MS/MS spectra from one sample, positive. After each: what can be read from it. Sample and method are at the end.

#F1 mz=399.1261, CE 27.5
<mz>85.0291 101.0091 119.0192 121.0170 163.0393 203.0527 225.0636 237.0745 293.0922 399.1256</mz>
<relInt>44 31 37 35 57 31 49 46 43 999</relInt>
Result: Neutral losses: C6H10O5 to 237.0745. By mass alone: 85.0291 C4H5O2+. Formula: undetermined. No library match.

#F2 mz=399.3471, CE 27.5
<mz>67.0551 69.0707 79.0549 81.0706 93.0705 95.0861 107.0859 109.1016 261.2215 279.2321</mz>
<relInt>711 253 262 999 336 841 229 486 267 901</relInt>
<ion>"C5H7+" "C5H9+" "C6H7+" "C6H9+" "C7H9+" "C7H11+" "C8H11+" "C8H13+" "" ""</ion>
Result: Ion C24H47O4+, likely [M+H]+ of C24H46O4; structure open.
Possible structures for C24H46O4 [M+H]+ (probability): Dilauroyl peroxide, CCCCCCCCCCCC(=O)OOC(=O)CCCCCCCCCCC (0.07); CCCCCCCCCCCCCCCCC(C)(O)CC1(C)OC(=O)CC1O (0.04); something else (0.89)

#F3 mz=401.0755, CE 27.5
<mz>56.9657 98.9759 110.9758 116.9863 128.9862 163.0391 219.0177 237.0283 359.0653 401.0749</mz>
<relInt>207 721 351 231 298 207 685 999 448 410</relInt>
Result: Reads as calcium adduct ion (CaC15H21O10+).

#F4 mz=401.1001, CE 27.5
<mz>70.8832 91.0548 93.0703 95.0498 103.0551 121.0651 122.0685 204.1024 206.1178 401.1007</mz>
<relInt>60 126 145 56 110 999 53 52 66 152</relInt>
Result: By mass alone: 121.0651 C8H9O+, 95.0498 C6H7O+, 93.0703 C7H9+, 91.0548 C7H7+. Formula: undetermined. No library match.

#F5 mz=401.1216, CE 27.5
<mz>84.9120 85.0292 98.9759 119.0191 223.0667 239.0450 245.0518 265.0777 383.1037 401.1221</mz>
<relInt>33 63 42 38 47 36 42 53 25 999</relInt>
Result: By mass alone: 85.0292 C4H5O2+. Formula: undetermined. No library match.

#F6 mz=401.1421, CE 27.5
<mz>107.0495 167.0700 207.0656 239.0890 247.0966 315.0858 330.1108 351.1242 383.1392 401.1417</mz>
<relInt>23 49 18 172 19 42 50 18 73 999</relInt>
<ion>"C7H7O+" "C9H11O3+" "C11H11O4+" "C10H16NaO5+" "C14H15O4+" "" "" "" "" "C16H26NaO10+ (precursor)"</ion>
Result: Tentative composition C16H26NaO10+.

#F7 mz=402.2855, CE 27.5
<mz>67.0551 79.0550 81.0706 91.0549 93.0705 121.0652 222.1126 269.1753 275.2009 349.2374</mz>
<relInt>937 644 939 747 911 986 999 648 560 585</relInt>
<ion>"C5H7+" "C6H7+" "C6H9+" "C7H7+" "C7H9+" "C8H9O+" "" "C15H25O4+" "C18H27O2+" "C21H33O4+ loss of 2 H2O + NH3"</ion>
Result: The ion is C21H40NO6+.

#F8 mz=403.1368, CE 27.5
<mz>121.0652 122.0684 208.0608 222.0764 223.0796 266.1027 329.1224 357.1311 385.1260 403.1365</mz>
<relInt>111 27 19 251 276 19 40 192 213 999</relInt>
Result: Ion C19H24NaO8+, likely [M+Na]+ of C19H24O8; structure open.

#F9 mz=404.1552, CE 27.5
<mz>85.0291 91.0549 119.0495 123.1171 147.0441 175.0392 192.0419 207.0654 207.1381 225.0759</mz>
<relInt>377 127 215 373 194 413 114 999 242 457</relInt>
<ion>"C4H5O2+" "C7H7+" "C8H7O+" "C9H15+" "C9H7O2+" "C10H7O3+" "C10H8O4+•" "C11H11O4+" "C13H19O2+" "C11H13O5+"</ion>
Result: Tentatively Sinapic acid O-glucoside, COc1cc(C=CC(=O)O)cc(OC)c1OC1OC(CO)C(O)C(O)C1O or a related isomer (C17H22O10, [M+NH4]+).
Possible structures for C17H22O10 [M+NH4]+ (probability): Sinapic acid O-glucoside, COc1cc(C=CC(=O)O)cc(OC)c1OC1OC(CO)C(O)C(O)C1O (0.44); Sinapoylhexoside, COc1cc(C=CC(=O)OC2OC(CO)C(O)C(O)C2O)cc(OC)c1O (0.40); something else (0.16)

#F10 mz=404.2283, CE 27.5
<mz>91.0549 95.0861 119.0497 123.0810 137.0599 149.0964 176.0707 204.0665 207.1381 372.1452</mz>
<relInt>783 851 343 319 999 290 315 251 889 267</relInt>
<ion>"C7H7+" "C7H11+" "C8H7O+" "C8H11O+" "C8H9O2+" "C10H13O+" "C10H10NO2+" "C11H10NO3+" "C13H19O2+" ""</ion>
Result: Tentative composition C19H34NO8+.

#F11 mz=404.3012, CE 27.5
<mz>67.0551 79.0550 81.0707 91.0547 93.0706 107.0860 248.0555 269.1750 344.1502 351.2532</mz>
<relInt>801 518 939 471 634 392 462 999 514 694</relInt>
<ion>"C5H7+" "C6H7+" "C6H9+" "C7H7+" "C7H9+" "C8H11+" "" "" "" "C21H35O4+ loss of 2 H2O + NH3"</ion>
Result: Ion C21H42NO6+, likely [M+NH4]+ of C21H38O6; structure open.

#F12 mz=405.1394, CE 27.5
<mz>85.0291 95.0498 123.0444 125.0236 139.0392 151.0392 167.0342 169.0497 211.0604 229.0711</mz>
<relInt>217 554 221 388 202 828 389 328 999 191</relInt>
<ion>"C4H5O2+" "C6H7O+" "C7H7O2+" "C6H5O3+" "C7H7O3+" "C8H7O3+" "C8H7O4+" "C8H9O4+" "C10H11O5+" "C10H13O6+"</ion>
Result: Tentatively Kingiside, COC(=O)C1=COC(OC2OC(CO)C(O)C(O)C2O)C2C(C)OC(=O)CC12 or a related isomer (C17H24O11, [M+H]+).
Possible structures for C17H24O11 [M+H]+ (probability): Kingiside, COC(=O)C1=COC(OC2OC(CO)C(O)C(O)C2O)C2C(C)OC(=O)CC12 (0.69); COC(=O)C1=COC(OC2OC(CO)C(O)C(O)C2O)C(C2CO2)C1CC=O (0.06); something else (0.25)

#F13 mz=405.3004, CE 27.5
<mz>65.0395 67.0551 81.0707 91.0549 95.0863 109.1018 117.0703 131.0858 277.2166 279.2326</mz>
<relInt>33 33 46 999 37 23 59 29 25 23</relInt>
<ion>"" "" "C6H9+" "C7H7+" "" "" "C9H9+" "" "" ""</ion>
Result: Ion C25H41O4+, likely [M+H]+ of C25H40O4; structure open.
Possible structures for C25H40O4 [M+H]+ (probability): 18-oxo-18-phenylmethoxyoctadecanoic acid, O=C(O)CCCCCCCCCCCCCCCCC(=O)OCc1ccccc1 (0.25); CC(CO)CCC1CCCC2(CCC(C)C(CCCOCc3ccccc3)O2)O1 (0.10); 8-formyl-12-phenylmethoxyheptadecanoic acid, CCCCCC(CCCC(C=O)CCCCCCC(=O)O)OCc1ccccc1 (0.06); something else (0.59)

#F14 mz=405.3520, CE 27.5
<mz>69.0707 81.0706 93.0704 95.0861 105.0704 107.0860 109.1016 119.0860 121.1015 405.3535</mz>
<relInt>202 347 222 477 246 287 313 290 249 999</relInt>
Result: Candidate ion formulas, none certain: C30H45+ 0.86. Assuming C30H45+: fragment formulas: 121.1015 C9H13+, 119.0860 C9H11+, 109.1016 C8H13+, 107.0860 C8H11+, 105.0704 C8H9+, 95.0861 C7H11+, 93.0704 C7H9+, 81.0706 C6H9+, 69.0707 C5H9+. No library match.

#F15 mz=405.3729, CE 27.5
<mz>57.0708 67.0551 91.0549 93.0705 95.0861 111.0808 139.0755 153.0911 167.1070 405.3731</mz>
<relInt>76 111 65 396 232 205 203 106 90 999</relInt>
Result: Candidate ion formulas, none certain: C27H49O2+ 0.82. Assuming C27H49O2+: fragment formulas: 167.1070 C10H15O2+, 153.0911 C9H13O2+, 139.0755 C8H11O2+, 111.0808 C7H11O+, 95.0861 C7H11+, 93.0705 C7H9+, 91.0549 C7H7+, 67.0551 C5H7+, 57.0708 C4H9+. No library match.

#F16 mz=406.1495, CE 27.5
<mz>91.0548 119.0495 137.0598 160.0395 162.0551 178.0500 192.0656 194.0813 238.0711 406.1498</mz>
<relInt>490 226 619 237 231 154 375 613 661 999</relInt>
<ion>"C7H7+" "C8H7O+" "C8H9O2+" "C9H6NO2+" "C9H8NO2+" "C9H8NO3+" "C10H10NO3+" "C10H12NO3+" "C11H12NO5+" "C20H24NO8+ (precursor)"</ion>
Result: Ion C20H24NO8+, likely [M+H]+ of C20H23NO8; structure open. Class: Phenols.

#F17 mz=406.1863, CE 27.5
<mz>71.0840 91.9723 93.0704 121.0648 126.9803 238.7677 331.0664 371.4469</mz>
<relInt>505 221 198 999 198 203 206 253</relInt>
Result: Tentative composition C21H28NO7+.

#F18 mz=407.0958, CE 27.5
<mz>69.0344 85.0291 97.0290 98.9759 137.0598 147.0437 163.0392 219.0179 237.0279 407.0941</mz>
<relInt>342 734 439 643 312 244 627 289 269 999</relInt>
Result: By mass alone: 97.0290 C5H5O2+, 85.0291 C4H5O2+. Formula: undetermined. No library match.

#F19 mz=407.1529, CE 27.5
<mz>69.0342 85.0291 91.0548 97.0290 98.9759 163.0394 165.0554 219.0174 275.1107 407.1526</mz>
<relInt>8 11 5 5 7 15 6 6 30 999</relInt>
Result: Neutral losses: C5H8O4 to 275.1107. By mass alone: 97.0290 C5H5O2+, 91.0548 C7H7+, 85.0291 C4H5O2+. Candidate ion formulas, none certain: C21H27O6S+ 0.19. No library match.

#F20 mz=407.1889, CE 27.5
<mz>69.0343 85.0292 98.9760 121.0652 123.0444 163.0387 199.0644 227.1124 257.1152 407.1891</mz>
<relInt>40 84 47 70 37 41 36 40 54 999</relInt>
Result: By mass alone: 123.0444 C7H7O2+, 121.0652 C8H9O+, 85.0292 C4H5O2+. Formula: undetermined. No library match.

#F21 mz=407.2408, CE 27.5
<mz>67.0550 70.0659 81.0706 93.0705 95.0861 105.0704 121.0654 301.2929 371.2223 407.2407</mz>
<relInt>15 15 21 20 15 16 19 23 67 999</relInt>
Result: By mass alone: 121.0654 C8H9O+, 105.0704 C8H9+, 95.0861 C7H11+, 93.0705 C7H9+, 81.0706 C6H9+, 70.0659 C4H8N+. Formula: undetermined. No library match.

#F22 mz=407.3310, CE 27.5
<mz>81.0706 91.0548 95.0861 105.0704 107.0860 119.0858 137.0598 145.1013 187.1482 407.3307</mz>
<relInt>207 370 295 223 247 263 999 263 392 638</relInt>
<ion>"C6H9+" "C7H7+" "C7H11+" "C8H9+" "C8H11+" "C9H11+" "" "C11H13+" "C14H19+" "C29H43O+ (precursor)"</ion>
Result: The ion is C29H43O+. Class: Prenol lipids.

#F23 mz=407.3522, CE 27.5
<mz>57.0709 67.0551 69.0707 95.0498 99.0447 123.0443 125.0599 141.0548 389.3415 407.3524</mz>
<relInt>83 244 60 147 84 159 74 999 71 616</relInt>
<ion>"C4H9+" "C5H7+" "C5H9+" "C6H7O+" "C5H7O2+" "C7H7O2+" "C7H9O2+" "C7H9O3+" "C26H45O2+ loss of H2O" "C26H47O3+ (precursor)"</ion>
Result: Ion C26H47O3+, likely [M+H]+ of C26H46O3; structure open.
Possible structures for C26H46O3 [M+H]+ (probability): 2-heptadecyl-4-hydroxy-2,3,4,6,7,8-hexahydrochromen-5-one, CCCCCCCCCCCCCCCCCC1CC(O)C2=C(CCCC2=O)O1 (0.11); CC(C)CCCC(C)CCCC(C)CCCC1(C)CCC2=C(CCC(O)C2=O)O1 (in silico) (0.07); 3-henicos-1-enyloxane-2,6-dione, CCCCCCCCCCCCCCCCCCCC=CC1CCC(=O)OC1=O (0.03); something else (0.79)

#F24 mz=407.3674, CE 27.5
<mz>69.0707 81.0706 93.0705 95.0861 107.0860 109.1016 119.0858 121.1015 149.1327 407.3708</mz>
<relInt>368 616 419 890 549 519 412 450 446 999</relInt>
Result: Candidate ion formulas, none certain: C30H47+ 0.86. Assuming C30H47+: peaks explained: 149.1327 C11H17+, 121.1015 C9H13+, 119.0858 C9H11+, 109.1016 C8H13+, 107.0860 C8H11+, 95.0861 C7H11+, 93.0705 C7H9+, 81.0706 C6H9+, 69.0707 C5H9+. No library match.

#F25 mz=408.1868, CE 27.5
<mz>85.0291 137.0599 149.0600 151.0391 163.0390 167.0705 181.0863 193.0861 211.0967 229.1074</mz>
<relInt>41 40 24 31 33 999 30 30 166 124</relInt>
<ion>"C4H5O2+" "C8H9O2+" "" "" "" "C9H11O3+" "" "" "C11H15O4+" "C11H17O5+"</ion>
Result: Tentatively COc1cc(CC(O)CO)cc(OC)c1OC1OC(CO)C(O)C(O)C1O or a related isomer (C17H26O10, [M+NH4]+).
Possible structures for C17H26O10 [M+NH4]+ (probability): COc1cc(CC(O)CO)cc(OC)c1OC1OC(CO)C(O)C(O)C1O (0.52); Todatriol glucoside, COc1cc(CC(O)COC2OC(CO)C(O)C(O)C2O)cc(O)c1OC (0.10); COc1cc(CC(O)COC2OC(CO)C(O)C(O)C2O)cc(OC)c1O (0.06); something else (0.32)

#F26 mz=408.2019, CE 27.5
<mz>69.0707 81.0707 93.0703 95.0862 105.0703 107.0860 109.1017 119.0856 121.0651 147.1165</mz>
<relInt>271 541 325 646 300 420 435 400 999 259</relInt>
<ion>"C5H9+" "C6H9+" "C7H9+" "C7H11+" "C8H9+" "C8H11+" "C8H13+" "C9H11+" "C8H9O+" "C11H15+"</ion>
Result: Tentative composition C21H30NO7+.

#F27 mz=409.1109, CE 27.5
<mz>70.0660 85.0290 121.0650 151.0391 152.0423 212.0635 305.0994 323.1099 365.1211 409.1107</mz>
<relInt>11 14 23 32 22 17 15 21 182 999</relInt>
<ion>"" "C4H5O2+" "C8H9O+" "C8H7O3+" "" "" "C14H18NaO6+" "C14H20NaO7+ loss of C3H2O3" "C16H22NaO8+ loss of CO2" "C17H22NaO10+ (precursor)"</ion>
Result: Ion C17H22NaO10+, likely [M+Na]+ of C17H22O10; structure open.
Possible structures for C17H22O10 [M+Na]+ (probability): O=C(O)CC(=O)OCC1OC(OCCc2ccc(O)cc2)C(O)C(O)C1O (0.44); something else (0.56)

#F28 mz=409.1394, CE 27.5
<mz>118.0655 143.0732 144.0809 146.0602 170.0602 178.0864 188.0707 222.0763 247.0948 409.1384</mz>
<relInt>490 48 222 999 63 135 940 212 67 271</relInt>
<ion>"C8H8N+" "" "C10H10N+" "C9H8NO+" "C11H8NO+" "C10H12NO2+" "C11H10NO2+" "C11H12NO4+" "" "C22H21N2O6+ (precursor)"</ion>
Result: Tentative composition C22H21N2O6+.

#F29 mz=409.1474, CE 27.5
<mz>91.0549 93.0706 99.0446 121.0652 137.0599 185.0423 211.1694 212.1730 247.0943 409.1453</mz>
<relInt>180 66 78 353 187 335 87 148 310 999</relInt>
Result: Neutral losses: C6H10O5 to 247.0943. By mass alone: 121.0652 C8H9O+, 99.0446 C5H7O2+, 93.0706 C7H9+, 91.0549 C7H7+. Formula: undetermined. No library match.

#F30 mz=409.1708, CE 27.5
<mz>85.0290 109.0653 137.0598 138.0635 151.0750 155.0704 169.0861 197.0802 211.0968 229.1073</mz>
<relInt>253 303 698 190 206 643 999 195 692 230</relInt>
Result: Neutral losses: C6H12O6 to 229.1073. By mass alone: 155.0704 C8H11O3+, 109.0653 C7H9O+, 85.0290 C4H5O2+. Formula: undetermined. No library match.

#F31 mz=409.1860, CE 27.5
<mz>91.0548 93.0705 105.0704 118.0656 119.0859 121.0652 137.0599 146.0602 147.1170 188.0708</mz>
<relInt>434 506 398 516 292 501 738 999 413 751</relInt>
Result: By mass alone: 147.1170 C11H15+, 121.0652 C8H9O+, 119.0859 C9H11+, 118.0656 C8H8N+, 105.0704 C8H9+, 93.0705 C7H9+, 91.0548 C7H7+. Formula: undetermined. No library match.

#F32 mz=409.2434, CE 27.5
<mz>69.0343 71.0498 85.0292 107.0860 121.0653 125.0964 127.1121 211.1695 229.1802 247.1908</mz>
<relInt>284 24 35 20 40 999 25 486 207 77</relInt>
<ion>"C4H5O+" "" "" "" "C8H9O+" "C8H13O+" "" "C13H23O2+" "C13H25O3+" "C13H27O4+"</ion>
Result: Tentative composition C19H37O9+.

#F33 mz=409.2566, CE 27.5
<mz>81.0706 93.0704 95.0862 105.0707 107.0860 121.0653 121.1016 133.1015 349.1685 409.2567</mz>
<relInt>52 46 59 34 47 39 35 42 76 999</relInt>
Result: By mass alone: 133.1015 C10H13+, 121.1016 C9H13+, 121.0653 C8H9O+, 107.0860 C8H11+, 95.0862 C7H11+, 93.0704 C7H9+, 81.0706 C6H9+. Formula: undetermined. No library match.

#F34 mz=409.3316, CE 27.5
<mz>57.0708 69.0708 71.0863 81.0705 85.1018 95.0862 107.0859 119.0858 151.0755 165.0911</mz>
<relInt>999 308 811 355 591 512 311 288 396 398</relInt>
<ion>"C4H9+" "C5H9+" "C5H11+" "C6H9+" "C6H13+" "C7H11+" "C8H11+" "C9H11+" "C9H11O2+" "C10H13O2+"</ion>
Result: Ion C25H45O4+, likely [M+H]+ of C25H44O4; structure open.

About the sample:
Study organism: Osmanthus fragrans
MS platform: Q Exactive
Project: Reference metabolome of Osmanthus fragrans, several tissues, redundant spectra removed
